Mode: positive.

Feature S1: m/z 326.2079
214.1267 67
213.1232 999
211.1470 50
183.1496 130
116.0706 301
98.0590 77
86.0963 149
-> Tentatively Ile-Pro-Pro, CCC(C)C(N)C(=O)N1CCCC1C(=O)N1CCCC1C(=O)O or a related isomer (C16H27N3O4, [M+H]+). Class: Polypeptides. Confidence 0.51. It comes off at 2.2 min.
Structure candidates for C16H27N3O4 [M+H]+, most likely first: Leu-Pro-Pro, CC(C)CC(N)C(=O)N1CCCC1C(=O)N1CCCC1C(=O)O, p=0.30 | Ile-Pro-Pro, CCC(C)C(N)C(=O)N1CCCC1C(=O)N1CCCC1C(=O)O, p=0.30 | none of these, p=0.40
Peak formulas, by exact mass: 86.0963 C5H12N+ | 98.0590 C5H8NO+ | 116.0706 C5H10NO2+ | 183.1496 C10H19N2O+ | 213.1232 C10H17N2O3+

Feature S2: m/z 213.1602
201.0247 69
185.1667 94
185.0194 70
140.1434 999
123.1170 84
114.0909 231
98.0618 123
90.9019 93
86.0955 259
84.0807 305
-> Likely formula C11H20N2O2 ([M+H]+, ion C11H21N2O2+). Class: Carboxylic acids and derivatives. Confidence 0.76. It comes off at 2.9 min.
Peak formulas, by exact mass: 84.0807 C5H10N+ | 86.0955 C5H12N+ | 114.0909 C6H12NO+ loss of C5H9NO | 123.1170 C9H15+ loss of C2H6N2O2 | 140.1434 C9H18N+ loss of C2H3NO2

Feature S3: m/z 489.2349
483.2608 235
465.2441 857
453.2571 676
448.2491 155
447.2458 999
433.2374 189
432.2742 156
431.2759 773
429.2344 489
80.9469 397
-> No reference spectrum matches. No formula scored well. Precursor loses HCl to 453.2571. It comes off at 5.0 min.

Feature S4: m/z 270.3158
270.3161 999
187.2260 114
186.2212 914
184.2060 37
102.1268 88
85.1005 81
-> The ion is C18H40N+. This scan alone may not settle the call. Confidence 0.91. It comes off at 5.2 min.
Peak formulas, by exact mass: 85.1005 C6H13+ | 102.1268 C6H16N+ | 184.2060 C12H26N+ loss of C6H14 | 186.2212 C12H28N+ loss of C6H12 | 270.3161 C18H40N+ precursor

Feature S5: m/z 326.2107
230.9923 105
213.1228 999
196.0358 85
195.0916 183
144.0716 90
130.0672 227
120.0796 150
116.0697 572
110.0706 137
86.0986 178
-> Ion formula probably C21H28NO2+. This scan alone may not settle the call. Some main peaks are unassigned, so the spectrum may be mixed. It comes off at 2.1 min.

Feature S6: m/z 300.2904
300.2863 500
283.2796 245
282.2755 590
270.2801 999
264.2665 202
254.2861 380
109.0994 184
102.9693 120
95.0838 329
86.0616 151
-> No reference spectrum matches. No formula scored well. Precursor loses CH2O to 270.2801. It comes off at 5.7 min.

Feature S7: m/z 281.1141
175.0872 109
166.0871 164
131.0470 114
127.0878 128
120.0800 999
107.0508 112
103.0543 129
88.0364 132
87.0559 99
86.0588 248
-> Tentatively Asp-Phe, NC(CC(=O)O)C(=O)NC(Cc1ccccc1)C(=O)O or a related isomer (C13H16N2O5, [M+H]+). Confidence 0.56. It comes off at 2.1 min.
Structure candidates for C13H16N2O5 [M+H]+, most likely first: Asp-Phe, NC(CC(=O)O)C(=O)NC(Cc1ccccc1)C(=O)O, p=0.56 | H-phe-asp-oh, NC(Cc1ccccc1)C(=O)NC(CC(=O)O)C(=O)O, p=0.13 | beta-aspartyl-phenylalanine, NC(CC(=O)NC(Cc1ccccc1)C(=O)O)C(=O)O, p=0.06 | none of these, p=0.25
Peak formulas, by exact mass: 87.0559 C3H7N2O+ | 103.0543 C8H7+ | 120.0800 C8H10N+ | 166.0871 C9H12NO2+ | 175.0872 C10H11N2O+

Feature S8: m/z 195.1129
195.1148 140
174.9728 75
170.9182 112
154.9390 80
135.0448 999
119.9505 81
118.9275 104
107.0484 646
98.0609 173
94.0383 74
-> The ion is C10H15N2O2+. This scan alone may not settle the call. Confidence 0.97. It comes off at 2.2 min.
Structure candidates for C10H14N2O2 [M+H]+, most likely first: 4-[(2-aminoethylamino)methyl]benzoic acid, NCCNCc1ccc(C(=O)O)cc1, p=0.09 | 2-aminoethyl 4-(aminomethyl)benzoate, NCCOC(=O)c1ccc(CN)cc1, p=0.04 | none of these, p=0.87
Peak formulas, by exact mass: 98.0609 C5H8NO+ loss of C5H7NO | 107.0484 C7H7O+ loss of C3H8N2O | 135.0448 C8H7O2+ loss of C2H8N2 | 195.1148 C10H15N2O2+ precursor

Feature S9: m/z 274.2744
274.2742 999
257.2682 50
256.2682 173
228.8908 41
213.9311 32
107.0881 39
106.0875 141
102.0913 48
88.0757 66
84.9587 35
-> The ion is C16H36NO2+. It comes off at 4.4 min.

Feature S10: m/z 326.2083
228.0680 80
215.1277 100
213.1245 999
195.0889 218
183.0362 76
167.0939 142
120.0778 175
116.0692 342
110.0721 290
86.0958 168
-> Ion formula probably C16H28N3O4+. Confidence 0.58. It comes off at 2.2 min.
Structure candidates for C16H27N3O4 [M+H]+, most likely first: Ile-Pro-Pro, CCC(C)C(N)C(=O)N1CCCC1C(=O)N1CCCC1C(=O)O, p=0.22 | Leu-Pro-Pro, CC(C)CC(N)C(=O)N1CCCC1C(=O)N1CCCC1C(=O)O, p=0.09 | none of these, p=0.69
Peak formulas, by exact mass: 86.0958 C5H12N+ | 110.0721 C5H8N3+ | 167.0939 C9H13NO2+• | 195.0889 C10H13NO3+• | 213.1245 C10H17N2O3+

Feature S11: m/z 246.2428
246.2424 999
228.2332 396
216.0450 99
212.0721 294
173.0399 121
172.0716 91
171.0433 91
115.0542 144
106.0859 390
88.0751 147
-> The ion is C14H32NO2+. It comes off at 3.7 min.

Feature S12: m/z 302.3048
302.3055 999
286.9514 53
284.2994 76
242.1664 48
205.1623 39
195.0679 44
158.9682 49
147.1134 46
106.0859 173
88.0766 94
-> Ion formula probably C18H40NO2+. It comes off at 5.1 min.

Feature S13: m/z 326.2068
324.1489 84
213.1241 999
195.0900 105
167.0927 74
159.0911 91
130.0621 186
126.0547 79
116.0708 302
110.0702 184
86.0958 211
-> Tentatively Ile-Pro-Pro, CCC(C)C(N)C(=O)N1CCCC1C(=O)N1CCCC1C(=O)O or a related isomer (C16H27N3O4, [M+H]+). Confidence 0.51. It comes off at 2.2 min.
Structure candidates for C16H27N3O4 [M+H]+, most likely first: Leu-Pro-Pro, CC(C)CC(N)C(=O)N1CCCC1C(=O)N1CCCC1C(=O)O, p=0.30 | Ile-Pro-Pro, CCC(C)C(N)C(=O)N1CCCC1C(=O)N1CCCC1C(=O)O, p=0.30 | none of these, p=0.40
Peak formulas, by exact mass: 86.0958 C5H12N+ | 110.0702 C5H8N3+ | 116.0708 C5H10NO2+ | 126.0547 C6H8NO2+ | 159.0911 C10H11N2+ | 195.0900 C10H13NO3+• | 213.1241 C10H17N2O3+

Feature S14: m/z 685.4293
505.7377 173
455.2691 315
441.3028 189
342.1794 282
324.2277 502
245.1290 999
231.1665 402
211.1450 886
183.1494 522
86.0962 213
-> Tentatively CCC(C)C(NC(=O)C(NC(=O)C1CCCN1C(=O)C(Cc1ccccc1)NC(=O)C1CCCN1)C(C)CC)C(=O)NC(C(=O)O)C(C)C or a related isomer (C36H56N6O7, [M+H]+). Class: Polypeptides. Confidence 0.51. It comes off at 3.3 min.
Structure candidates for C36H56N6O7 [M+H]+, most likely first: CCC(C)C(NC(=O)C(NC(=O)C1CCCN1C(=O)C(Cc1ccccc1)NC(=O)C1CCCN1)C(C)CC)C(=O)NC(C(=O)O)C(C)C, p=0.15 | none of these, p=0.85
Peak formulas, by exact mass: 86.0962 C5H12N+ | 183.1494 C10H19N2O+ | 211.1450 C11H19N2O2+ | 245.1290 C14H17N2O2+ | 324.2277 C17H30N3O3+ | 441.3028 C17H41N6O7+ | 455.2691 C27H37NO5+•

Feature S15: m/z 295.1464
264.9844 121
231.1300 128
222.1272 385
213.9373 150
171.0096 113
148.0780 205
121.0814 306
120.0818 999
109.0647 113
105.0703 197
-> Ion formula probably C18H19N2O2+. This scan alone may not settle the call. It comes off at 3.5 min.

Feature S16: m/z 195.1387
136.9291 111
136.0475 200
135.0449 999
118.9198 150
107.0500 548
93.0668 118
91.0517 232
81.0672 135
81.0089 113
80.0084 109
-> Ion formula probably C12H19O2+. Some main peaks are unassigned, so the spectrum may be mixed. It comes off at 4.1 min.

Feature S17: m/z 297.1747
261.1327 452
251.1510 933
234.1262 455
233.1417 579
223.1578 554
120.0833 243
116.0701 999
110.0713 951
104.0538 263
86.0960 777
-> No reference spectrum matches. No formula scored well. Low-mass fragments fit 116.0701 C5H10NO2+, 86.0960 C5H12N+. It comes off at 2.5 min.

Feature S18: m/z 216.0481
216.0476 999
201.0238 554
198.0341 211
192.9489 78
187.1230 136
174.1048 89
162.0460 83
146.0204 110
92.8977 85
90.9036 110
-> Likely formula C12H9NOS ([M+H]+, ion C12H10NOS+). It comes off at 4.3 min.

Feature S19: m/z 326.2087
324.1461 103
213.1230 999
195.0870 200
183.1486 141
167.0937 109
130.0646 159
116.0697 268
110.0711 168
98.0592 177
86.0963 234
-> Tentatively Ile-Pro-Pro, CCC(C)C(N)C(=O)N1CCCC1C(=O)N1CCCC1C(=O)O or a related isomer (C16H27N3O4, [M+H]+). Confidence 0.51. It comes off at 2.2 min.
Structure candidates for C16H27N3O4 [M+H]+, most likely first: Leu-Pro-Pro, CC(C)CC(N)C(=O)N1CCCC1C(=O)N1CCCC1C(=O)O, p=0.30 | Ile-Pro-Pro, CCC(C)C(N)C(=O)N1CCCC1C(=O)N1CCCC1C(=O)O, p=0.30 | none of these, p=0.40
Peak formulas, by exact mass: 86.0963 C5H12N+ | 98.0592 C5H8NO+ | 110.0711 C5H8N3+ | 116.0697 C5H10NO2+ | 130.0646 C9H8N+ | 167.0937 C9H13NO2+• | 183.1486 C10H19N2O+ | 213.1230 C10H17N2O3+

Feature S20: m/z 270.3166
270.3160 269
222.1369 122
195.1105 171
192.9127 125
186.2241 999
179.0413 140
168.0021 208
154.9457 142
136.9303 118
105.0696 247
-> Ion formula probably C18H40N+. Some main peaks are unassigned, so the spectrum may be mixed. It comes off at 5.2 min.

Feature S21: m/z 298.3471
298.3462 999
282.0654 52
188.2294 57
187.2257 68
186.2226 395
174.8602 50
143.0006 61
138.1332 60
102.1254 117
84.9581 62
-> The ion is C20H44N+. It comes off at 5.8 min.

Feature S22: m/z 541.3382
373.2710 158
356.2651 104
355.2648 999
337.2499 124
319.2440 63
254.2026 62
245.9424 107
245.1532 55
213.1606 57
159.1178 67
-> The ion is C29H49O9+. This scan alone may not settle the call. Some main peaks are unassigned, so the spectrum may be mixed. It comes off at 4.5 min.

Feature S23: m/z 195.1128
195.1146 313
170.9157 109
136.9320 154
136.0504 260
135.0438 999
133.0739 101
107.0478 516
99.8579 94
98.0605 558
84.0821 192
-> The ion is C10H15N2O2+. This scan alone may not settle the call. Confidence 0.98. It comes off at 2.2 min.
Peak formulas, by exact mass: 98.0605 C5H8NO+ loss of C5H7NO | 135.0438 C8H7O2+ loss of C2H8N2 | 195.1146 C10H15N2O2+ precursor

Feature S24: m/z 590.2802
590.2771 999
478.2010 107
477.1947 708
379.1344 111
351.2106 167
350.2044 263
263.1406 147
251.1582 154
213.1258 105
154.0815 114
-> Ion formula probably C26H41N5NaO9+. This ion alone may not settle the call. Confidence 0.72. It comes off at 2.8 min.
Peak formulas, by exact mass: 154.0815 C3H12N3O4+ | 590.2771 C26H41N5NaO9+ precursor

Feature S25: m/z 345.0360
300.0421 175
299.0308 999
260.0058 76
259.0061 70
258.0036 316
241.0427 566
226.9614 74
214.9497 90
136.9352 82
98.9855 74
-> Likely formula C16H12N2O3S2 ([M+H]+, ion C16H13N2O3S2+). This scan alone may not settle the call. Confidence 0.71. It comes off at 4.8 min.
Peak formulas, by exact mass: 136.9352 C2HO3S2+ | 241.0427 C13H9N2OS+ | 258.0036 C13H8NOS2+ loss of C3H5NO2 | 299.0308 C15H11N2OS2+ loss of CH2O2

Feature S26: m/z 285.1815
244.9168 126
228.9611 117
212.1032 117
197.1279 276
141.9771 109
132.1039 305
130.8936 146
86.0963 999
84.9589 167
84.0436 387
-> Ion formula probably C14H25N2O4+. Confidence 0.64. It comes off at 3.5 min.
Peak formulas, by exact mass: 84.0436 C4H6NO+ | 86.0963 C5H12N+ | 197.1279 C10H17N2O2+ loss of C4H8O2 | 212.1032 C11H16O4+•

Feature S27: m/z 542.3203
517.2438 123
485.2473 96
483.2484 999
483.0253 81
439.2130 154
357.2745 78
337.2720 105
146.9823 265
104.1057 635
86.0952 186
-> A weak lead: LPC 20:5, C28H48NO7P, [M+H]+. This scan alone may not settle the call. Confidence 0.69. It comes off at 6.0 min.
Peak formulas, by exact mass: 337.2720 C21H37O3+ | 439.2130 C22H34NO6P+• | 483.2484 C25H40O7P+ loss of C3H9N

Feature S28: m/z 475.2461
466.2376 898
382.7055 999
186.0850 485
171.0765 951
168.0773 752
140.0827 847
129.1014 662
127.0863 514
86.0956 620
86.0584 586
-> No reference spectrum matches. No formula scored well. Low-mass fragments fit 86.0956 C5H12N+. It comes off at 2.2 min.

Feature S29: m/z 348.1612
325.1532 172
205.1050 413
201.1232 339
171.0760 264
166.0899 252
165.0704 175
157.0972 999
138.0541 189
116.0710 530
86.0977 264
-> Ion formula probably C14H26N3O5S+. This scan alone may not settle the call. Confidence 0.59. It comes off at 2.1 min.
Structure candidates for C14H25N3O5S [M+H]+, most likely first: Thr-Met-Pro, CSCCC(NC(=O)C(N)C(C)O)C(=O)N1CCCC1C(=O)O, p=0.11 | CCN(C(=O)C(=O)N1CCN(CCO)CC1)C1CCS(=O)(=O)C1, p=0.03 | none of these, p=0.86
Peak formulas, by exact mass: 116.0710 C5H10NO2+ | 138.0541 C7H8NO2+ | 157.0972 C7H13N2O2+ | 165.0704 C13H9+ | 166.0899 C6H16NO2S+ | 171.0760 C7H11N2O3+ | 201.1232 C9H17N2O3+ | 205.1050 C13H17S+

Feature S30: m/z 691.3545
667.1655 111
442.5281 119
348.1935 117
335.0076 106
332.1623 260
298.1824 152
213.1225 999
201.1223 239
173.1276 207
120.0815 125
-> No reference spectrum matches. No formula scored well. Low-mass fragments fit 120.0815 C8H10N+. It comes off at 2.9 min.

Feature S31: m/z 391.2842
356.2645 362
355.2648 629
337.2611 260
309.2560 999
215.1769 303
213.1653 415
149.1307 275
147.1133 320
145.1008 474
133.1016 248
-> The ion is C24H39O4+. Class: Steroids and steroid derivatives. This scan alone may not settle the call. Confidence 0.98. It comes off at 5.5 min.
Structure candidates for C24H38O4 [M+H]+, most likely first: 12-Ketolithocholic acid, CC(CCC(=O)O)C1CCC2C3CCC4CC(O)CCC4(C)C3CC(=O)C12C, p=0.24 | 3a,7k-chenodeoxy-cholic-acid, CC(CCC(=O)O)C1CCC2C3C(=O)CC4CC(O)CCC4(C)C3CCC12C, p=0.06 | CC(CCC(=O)O)C1CCC2C3CC(=O)C4CC(O)CCC4(C)C3CCC12C, p=0.04 | 3beta-Hydroxy-11-oxo-5beta-cholan-24-oic Acid, CC(CCC(=O)O)C1CCC2C3CCC4CC(O)CCC4(C)C3C(=O)CC12C, p=0.04 | none of these, p=0.62
Peak formulas, by exact mass: 133.1016 C10H13+ | 145.1008 C11H13+ | 309.2560 C23H33+ loss of CH6O4 | 355.2648 C24H35O2+ loss of 2 H2O

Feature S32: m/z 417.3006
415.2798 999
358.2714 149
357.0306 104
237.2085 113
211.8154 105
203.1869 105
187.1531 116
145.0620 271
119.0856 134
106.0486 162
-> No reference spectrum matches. No formula scored well. Low-mass fragments fit 119.0856 C9H11+. It comes off at 6.1 min.

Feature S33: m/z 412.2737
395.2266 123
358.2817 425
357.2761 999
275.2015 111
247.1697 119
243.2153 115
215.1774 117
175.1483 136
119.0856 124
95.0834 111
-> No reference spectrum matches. No formula scored well. Low-mass fragments fit 119.0856 C9H11+. It comes off at 6.0 min.

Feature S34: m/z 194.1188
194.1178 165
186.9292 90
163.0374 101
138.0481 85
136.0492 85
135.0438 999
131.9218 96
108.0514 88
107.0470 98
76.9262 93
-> Ion formula probably C11H16NO2+. Confidence 0.55. It comes off at 3.8 min.
Peak formulas, by exact mass: 135.0438 C8H7O2+ loss of C3H9N | 194.1178 C11H16NO2+ precursor

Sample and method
Sample origin: Bacteroides eggerthii
MS platform: maXis
Preparation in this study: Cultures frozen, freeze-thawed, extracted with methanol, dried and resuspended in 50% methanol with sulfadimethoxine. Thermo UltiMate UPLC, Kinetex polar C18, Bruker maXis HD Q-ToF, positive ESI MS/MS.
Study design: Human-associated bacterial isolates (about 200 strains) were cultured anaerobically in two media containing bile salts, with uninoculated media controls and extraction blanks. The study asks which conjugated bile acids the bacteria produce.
Medium: fecal culture medium with bile salts
Extract: methanol
Method: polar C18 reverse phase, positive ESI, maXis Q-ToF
Time: 72 h anaerobic incubation
Material: bacterial culture
Strain: Bacteroides eggerthii 1_2_48FAA
Project: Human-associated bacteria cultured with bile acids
